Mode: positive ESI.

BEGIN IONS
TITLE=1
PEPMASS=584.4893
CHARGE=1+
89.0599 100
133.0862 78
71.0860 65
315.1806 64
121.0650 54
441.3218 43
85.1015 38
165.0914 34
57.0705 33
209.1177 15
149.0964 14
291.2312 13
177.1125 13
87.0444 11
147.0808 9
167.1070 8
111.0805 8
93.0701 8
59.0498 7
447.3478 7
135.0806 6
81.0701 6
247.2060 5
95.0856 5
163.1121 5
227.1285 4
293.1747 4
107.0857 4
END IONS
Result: By mass alone: 149.0964 C10H13O+, 135.0806 C9H11O+, 133.0862 C6H13O3+, 121.0650 C8H9O+, 95.0856 C7H11+, 93.0701 C7H9+, 89.0599 C4H9O2+, 87.0444 C4H7O2+, 85.1015 C6H13+, 81.0701 C6H9+, 71.0860 C5H11+, 59.0498 C3H7O+, 57.0705 C4H9+. Often a marker: 133.0862 (polyethylene glycol unit), 89.0599 (polyethylene glycol unit); isomers are possible. Retention time: 375 s.

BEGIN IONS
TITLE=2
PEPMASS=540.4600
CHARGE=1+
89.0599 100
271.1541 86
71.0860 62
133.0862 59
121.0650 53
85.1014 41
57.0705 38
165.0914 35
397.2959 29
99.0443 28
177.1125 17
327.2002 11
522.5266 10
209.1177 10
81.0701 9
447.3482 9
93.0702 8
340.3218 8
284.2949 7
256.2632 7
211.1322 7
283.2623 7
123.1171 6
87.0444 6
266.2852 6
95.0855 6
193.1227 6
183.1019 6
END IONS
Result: By mass alone: 133.0862 C6H13O3+, 123.1171 C9H15+, 121.0650 C8H9O+, 99.0443 C5H7O2+, 95.0855 C7H11+, 93.0702 C7H9+, 89.0599 C4H9O2+, 87.0444 C4H7O2+, 85.1014 C6H13+, 81.0701 C6H9+, 71.0860 C5H11+, 57.0705 C4H9+. Often a marker: 133.0862 (polyethylene glycol unit), 89.0599 (polyethylene glycol unit); isomers are possible. Retention time: 375 s.

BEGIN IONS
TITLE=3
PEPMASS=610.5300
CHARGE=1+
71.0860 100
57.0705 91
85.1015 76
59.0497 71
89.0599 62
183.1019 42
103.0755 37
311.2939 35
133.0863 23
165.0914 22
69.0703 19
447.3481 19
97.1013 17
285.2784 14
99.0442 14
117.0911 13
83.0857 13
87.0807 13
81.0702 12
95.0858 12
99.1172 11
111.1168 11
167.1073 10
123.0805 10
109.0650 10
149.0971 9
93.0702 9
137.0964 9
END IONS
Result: By mass alone: 149.0971 C10H13O+, 137.0964 C9H13O+, 133.0863 C6H13O3+, 111.1168 C8H15+, 109.0650 C7H9O+, 103.0755 C5H11O2+, 99.1172 C7H15+, 99.0442 C5H7O2+, 97.1013 C7H13+, 95.0858 C7H11+, 93.0702 C7H9+, 89.0599 C4H9O2+, 87.0807 C5H11O+, 85.1015 C6H13+, 83.0857 C6H11+, 81.0702 C6H9+, 71.0860 C5H11+, 69.0703 C5H9+, 59.0497 C3H7O+, 57.0705 C4H9+. Often a marker: 133.0863 (polyethylene glycol unit), 89.0599 (polyethylene glycol unit); isomers are possible. Retention time: 376 s.

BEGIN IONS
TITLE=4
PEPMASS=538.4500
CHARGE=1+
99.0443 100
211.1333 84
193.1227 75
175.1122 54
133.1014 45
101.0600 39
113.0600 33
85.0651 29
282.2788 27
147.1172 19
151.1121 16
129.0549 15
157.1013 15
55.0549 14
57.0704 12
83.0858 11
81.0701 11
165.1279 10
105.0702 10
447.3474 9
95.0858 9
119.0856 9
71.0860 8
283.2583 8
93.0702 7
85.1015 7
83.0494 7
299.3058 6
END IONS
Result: Tentative composition C32H60NO5+. A better scan would help confirm this. Retention time: 376 s.
Annotated peaks: 55.0549 = C4H7+; 57.0704 = C4H9+; 71.0860 = C5H11+; 81.0701 = C6H9+; 83.0494 = C5H7O+; 83.0858 = C6H11+; 85.0651 = C5H9O+; 85.1015 = C6H13+; 93.0702 = C7H9+; 95.0858 = C7H11+; 99.0443 = C5H7O2+; 101.0600 = C5H9O2+; 105.0702 = C8H9+; 113.0600 = C6H9O2+; 119.0856 = C9H11+; 129.0549 = C6H9O3+; 133.1014 = C10H13+; 147.1172 = C11H15+; 151.1121 = C10H15O+; 157.1013 = C12H13+; 165.1279 = C11H17O+; 175.1122 = C12H15O+; 193.1227 = C12H17O2+; 211.1333 = C12H19O3+; 282.2788 = C18H36NO+

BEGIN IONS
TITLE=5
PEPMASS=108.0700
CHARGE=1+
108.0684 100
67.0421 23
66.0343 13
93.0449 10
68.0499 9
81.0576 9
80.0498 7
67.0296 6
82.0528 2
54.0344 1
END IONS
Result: By mass alone: 93.0449 C5H5N2+, 80.0498 C5H6N+, 68.0499 C4H6N+, 67.0296 C3H3N2+, 66.0343 C4H4N+. Retention time: 376 s.

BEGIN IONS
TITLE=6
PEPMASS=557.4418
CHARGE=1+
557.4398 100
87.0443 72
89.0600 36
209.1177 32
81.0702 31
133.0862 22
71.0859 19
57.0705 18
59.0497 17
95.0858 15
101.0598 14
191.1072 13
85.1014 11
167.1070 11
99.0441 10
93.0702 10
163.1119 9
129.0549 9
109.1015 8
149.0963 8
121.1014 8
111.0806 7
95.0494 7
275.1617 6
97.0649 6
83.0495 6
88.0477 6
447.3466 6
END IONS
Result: [M+Na]+ of C30H62O7; a weak lead is CCCCCCCCCCCCCCCCCCOCCOCCOCCOCCOCCOCCO or something close to it. Likely class: Organooxygen compounds. This ion alone may not settle the call. Retention time: 377 s.
Annotated peaks: 57.0705 = C4H9+; 59.0497 = C3H7O+; 71.0859 = C5H11+; 81.0702 = C6H9+; 83.0495 = C5H7O+; 85.1014 = C6H13+; 87.0443 = C4H7O2+; 93.0702 = C7H9+; 95.0494 = C6H7O+; 95.0858 = C7H11+; 97.0649 = C6H9O+; 99.0441 = C5H7O2+; 101.0598 = C5H9O2+; 109.1015 = C8H13+; 111.0806 = C7H11O+; 129.0549 = C6H9O3+; 149.0963 = C10H13O+; 163.1119 = C11H15O+; 167.1070 = C10H15O2+; 191.1072 = C12H15O2+; 209.1177 = C12H17O3+; 557.4398 = C30H62NaO7+ precursor

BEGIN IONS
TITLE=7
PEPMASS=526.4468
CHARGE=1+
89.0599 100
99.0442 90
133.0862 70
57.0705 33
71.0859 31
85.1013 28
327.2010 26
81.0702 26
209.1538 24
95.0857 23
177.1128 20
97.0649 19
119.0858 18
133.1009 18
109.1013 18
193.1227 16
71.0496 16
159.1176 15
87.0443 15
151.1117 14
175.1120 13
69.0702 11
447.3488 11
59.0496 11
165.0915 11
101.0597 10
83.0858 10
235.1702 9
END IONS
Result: Tentative composition C31H60NO5+. This ion alone may not settle the call. Retention time: 378 s.
Annotated peaks: 57.0705 = C4H9+; 59.0496 = C3H7O+; 69.0702 = C5H9+; 71.0496 = C4H7O+; 71.0859 = C5H11+; 81.0702 = C6H9+; 83.0858 = C6H11+; 85.1013 = C6H13+; 87.0443 = C4H7O2+; 95.0857 = C7H11+; 97.0649 = C6H9O+; 99.0442 = C5H7O2+; 101.0597 = C5H9O2+; 109.1013 = C8H13+; 119.0858 = C9H11+; 133.1009 = C10H13+; 151.1117 = C10H15O+; 159.1176 = C12H15+; 165.0915 = C10H13O2+; 175.1120 = C12H15O+; 193.1227 = C12H17O2+; 209.1538 = C13H21O2+; 235.1702 = C15H23O2+

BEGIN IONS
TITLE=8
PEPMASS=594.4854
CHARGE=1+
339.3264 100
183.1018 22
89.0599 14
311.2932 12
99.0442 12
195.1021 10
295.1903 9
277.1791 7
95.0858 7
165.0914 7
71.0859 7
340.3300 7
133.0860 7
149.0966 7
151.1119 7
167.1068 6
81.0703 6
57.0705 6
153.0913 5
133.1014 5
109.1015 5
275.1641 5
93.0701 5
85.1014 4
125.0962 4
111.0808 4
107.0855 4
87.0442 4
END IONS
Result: By mass alone: 151.1119 C10H15O+, 149.0966 C10H13O+, 133.1014 C10H13+, 99.0442 C5H7O2+, 95.0858 C7H11+, 89.0599 C4H9O2+, 81.0703 C6H9+, 71.0859 C5H11+, 57.0705 C4H9+. Candidate ion formulas, none certain: C32H69NO6P+ (score 0.23, explains 96%); C39H64NO3+ (score 0.12, explains 91%); C34H64N3O5+ (score 0.09, explains 96%). Retention time: 378 s.

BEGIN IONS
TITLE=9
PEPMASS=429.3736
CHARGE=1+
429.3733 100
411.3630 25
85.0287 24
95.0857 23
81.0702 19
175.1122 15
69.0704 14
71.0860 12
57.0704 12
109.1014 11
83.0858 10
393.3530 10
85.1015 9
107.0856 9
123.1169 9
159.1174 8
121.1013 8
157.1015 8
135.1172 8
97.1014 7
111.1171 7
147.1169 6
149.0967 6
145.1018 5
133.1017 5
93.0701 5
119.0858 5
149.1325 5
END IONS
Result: [M+H]+ of C29H48O2; a weak lead is CCC(CCC(C)C1CCC2C3C(=O)C=C4CC(O)CCC4(C)C3CCC12C)C(C)C or something close to it. Likely class: Steroids and steroid derivatives. Retention time: 378 s.
Chance of each structure for C29H48O2 [M+H]+: 0.39 CCC(CCC(C)C1CCC2C3C(=O)C=C4CC(O)CCC4(C)C3CCC12C)C(C)C; 0.08 Stigmastane-3,6-dione, CCC(CCC(C)C1CCC2C3CC(=O)C4CC(=O)CCC4(C)C3CCC12C)C(C)C; 0.04 CCC(CCC(C)C1CCC2C3C(C=O)=C4CC(O)CCC4(C)C3CCC12C)C(C)C; 0.03 CCC(CCC(C)C1CCC2C3C(=O)C(=O)C4CCCCC4(C)C3CCC12C)C(C)C; 0.46 other
Annotated peaks: 57.0704 = C4H9+; 69.0704 = C5H9+; 71.0860 = C5H11+; 81.0702 = C6H9+; 83.0858 = C6H11+; 85.0287 = C4H5O2+; 85.1015 = C6H13+; 93.0701 = C7H9+; 95.0857 = C7H11+; 97.1014 = C7H13+; 107.0856 = C8H11+; 109.1014 = C8H13+; 111.1171 = C8H15+; 119.0858 = C9H11+; 123.1169 = C9H15+; 133.1017 = C10H13+; 135.1172 = C10H15+; 145.1018 = C11H13+; 147.1169 = C11H15+; 149.0967 = C10H13O+; 149.1325 = C11H17+; 157.1015 = C12H13+; 159.1174 = C12H15+; 175.1122 = C12H15O+; 393.3530 = C29H45+ (2 H2O lost); 411.3630 = C29H47O+ (H2O lost); 429.3733 = C29H49O2+ precursor

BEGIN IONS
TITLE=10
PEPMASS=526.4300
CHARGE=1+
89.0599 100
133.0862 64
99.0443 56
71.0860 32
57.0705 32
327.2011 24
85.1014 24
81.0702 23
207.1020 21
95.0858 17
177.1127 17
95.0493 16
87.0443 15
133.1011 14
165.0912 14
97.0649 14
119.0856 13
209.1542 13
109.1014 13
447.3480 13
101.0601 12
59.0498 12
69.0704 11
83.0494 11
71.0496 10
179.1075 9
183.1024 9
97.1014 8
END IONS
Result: C27H60NO8+; most likely C27H56O8 as [M+NH4]+. No structure assigned. A better scan would help confirm this. Retention time: 379 s.
Chance of each structure for C27H56O8 [M+NH4]+: 0.15 CCCCCCCCCCCCCOCCOCCOCCOCCOCCOCCOCCO; 0.08 CCCCCCCCCCCC(C)OCCOCCOCCOCCOCCOCCOCCO (in silico); 0.77 other
Annotated peaks: 57.0705 = C4H9+; 59.0498 = C3H7O+; 69.0704 = C5H9+; 71.0496 = C4H7O+; 71.0860 = C5H11+; 81.0702 = C6H9+; 83.0494 = C5H7O+; 85.1014 = C6H13+; 87.0443 = C4H7O2+; 95.0493 = C6H7O+; 95.0858 = C7H11+; 97.0649 = C6H9O+; 97.1014 = C7H13+; 99.0443 = C5H7O2+; 101.0601 = C5H9O2+; 109.1014 = C8H13+; 119.0856 = C9H11+; 133.1011 = C10H13+; 165.0912 = C10H13O2+; 179.1075 = C11H15O2+; 183.1024 = C10H15O3+; 207.1020 = C12H15O3+; 209.1542 = C13H21O2+; 327.2011 = C14H31O8+

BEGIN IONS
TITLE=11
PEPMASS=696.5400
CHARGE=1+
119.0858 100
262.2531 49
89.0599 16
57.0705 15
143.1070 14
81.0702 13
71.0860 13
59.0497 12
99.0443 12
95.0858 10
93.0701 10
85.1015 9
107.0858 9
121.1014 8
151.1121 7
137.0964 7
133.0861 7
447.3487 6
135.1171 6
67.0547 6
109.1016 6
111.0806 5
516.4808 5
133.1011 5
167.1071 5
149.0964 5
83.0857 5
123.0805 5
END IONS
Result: Tentative composition C40H74NO8+. A better scan would help confirm this. Retention time: 379 s.
Annotated peaks: 57.0705 = C4H9+; 59.0497 = C3H7O+; 67.0547 = C5H7+; 71.0860 = C5H11+; 81.0702 = C6H9+; 83.0857 = C6H11+; 85.1015 = C6H13+; 93.0701 = C7H9+; 95.0858 = C7H11+; 99.0443 = C5H7O2+; 107.0858 = C8H11+; 109.1016 = C8H13+; 111.0806 = C7H11O+; 119.0858 = C9H11+; 123.0805 = C8H11O+; 133.1011 = C10H13+; 135.1171 = C10H15+; 137.0964 = C9H13O+; 143.1070 = C8H15O2+; 149.0964 = C10H13O+; 151.1121 = C10H15O+; 167.1071 = C10H15O2+; 262.2531 = C18H32N+; 447.3487 = C28H47O4+; 516.4808 = C34H62NO2+

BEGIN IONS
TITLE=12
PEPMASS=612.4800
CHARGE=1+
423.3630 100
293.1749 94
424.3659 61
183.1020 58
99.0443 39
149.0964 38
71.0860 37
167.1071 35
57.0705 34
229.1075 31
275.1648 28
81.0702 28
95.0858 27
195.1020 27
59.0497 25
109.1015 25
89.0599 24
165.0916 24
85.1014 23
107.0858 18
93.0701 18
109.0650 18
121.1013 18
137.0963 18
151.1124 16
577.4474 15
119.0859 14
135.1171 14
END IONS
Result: By mass alone: 151.1124 C10H15O+, 149.0964 C10H13O+, 137.0963 C9H13O+, 135.1171 C10H15+, 119.0859 C9H11+, 109.1015 C8H13+, 109.0650 C7H9O+, 107.0858 C8H11+, 99.0443 C5H7O2+, 95.0858 C7H11+, 93.0701 C7H9+, 89.0599 C4H9O2+, 85.1014 C6H13+, 81.0702 C6H9+, 71.0860 C5H11+, 59.0497 C3H7O+, 57.0705 C4H9+. Often a marker: 89.0599 (polyethylene glycol unit); isomers are possible. Retention time: 380 s.

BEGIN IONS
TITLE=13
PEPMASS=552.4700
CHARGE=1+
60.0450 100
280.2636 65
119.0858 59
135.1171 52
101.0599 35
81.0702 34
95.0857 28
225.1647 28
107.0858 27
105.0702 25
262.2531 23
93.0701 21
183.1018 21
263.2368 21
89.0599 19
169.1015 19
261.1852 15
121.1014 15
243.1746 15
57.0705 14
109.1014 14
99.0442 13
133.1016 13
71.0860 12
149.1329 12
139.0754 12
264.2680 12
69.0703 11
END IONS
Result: By mass alone: 169.1015 C13H13+, 149.1329 C11H17+, 135.1171 C10H15+, 133.1016 C10H13+, 119.0858 C9H11+, 109.1014 C8H13+, 107.0858 C8H11+, 105.0702 C8H9+, 101.0599 C5H9O2+, 99.0442 C5H7O2+, 95.0857 C7H11+, 93.0701 C7H9+, 89.0599 C4H9O2+, 81.0702 C6H9+, 71.0860 C5H11+, 69.0703 C5H9+, 60.0450 C2H6NO+, 57.0705 C4H9+. Often a marker: 89.0599 (polyethylene glycol unit); isomers are possible. Retention time: 380 s.

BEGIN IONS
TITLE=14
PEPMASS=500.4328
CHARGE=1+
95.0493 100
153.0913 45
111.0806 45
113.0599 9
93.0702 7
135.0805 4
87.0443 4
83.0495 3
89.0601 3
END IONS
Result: Candidate ion formulas, none certain: C29H58NO5+ (score 0.62, explains 94%). Assuming C29H58NO5+: fragments: 153.0913 C9H13O2+, 135.0805 C9H11O+, 113.0599 C6H9O2+, 111.0806 C7H11O+, 95.0493 C6H7O+, 93.0702 C7H9+. Retention time: 380 s.

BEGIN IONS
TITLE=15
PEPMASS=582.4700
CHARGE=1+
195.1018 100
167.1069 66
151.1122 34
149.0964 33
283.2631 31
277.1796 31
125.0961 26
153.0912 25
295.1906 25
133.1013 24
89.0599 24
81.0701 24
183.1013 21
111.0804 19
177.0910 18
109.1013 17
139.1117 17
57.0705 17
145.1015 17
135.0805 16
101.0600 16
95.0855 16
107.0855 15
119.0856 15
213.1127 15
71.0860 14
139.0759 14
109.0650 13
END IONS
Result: By mass alone: 151.1122 C10H15O+, 149.0964 C10H13O+, 145.1015 C11H13+, 133.1013 C10H13+, 119.0856 C9H11+, 109.1013 C8H13+, 109.0650 C7H9O+, 107.0855 C8H11+, 101.0600 C5H9O2+, 95.0855 C7H11+, 89.0599 C4H9O2+, 81.0701 C6H9+, 71.0860 C5H11+, 57.0705 C4H9+. Often a marker: 89.0599 (polyethylene glycol unit); isomers are possible. Candidate ion formulas, none certain: C34H64NO6+ (score 0.36, explains 100%). Retention time: 381 s.

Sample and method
Sample origin: Homo sapiens
Instrument: Q Exactive
Method: C18 positive ESI, Q Exactive
Clinical group: healthy
Extract: ethanol-water (9:1)
Material: vagina
Dataset: Amerindians UrbanizationGradient
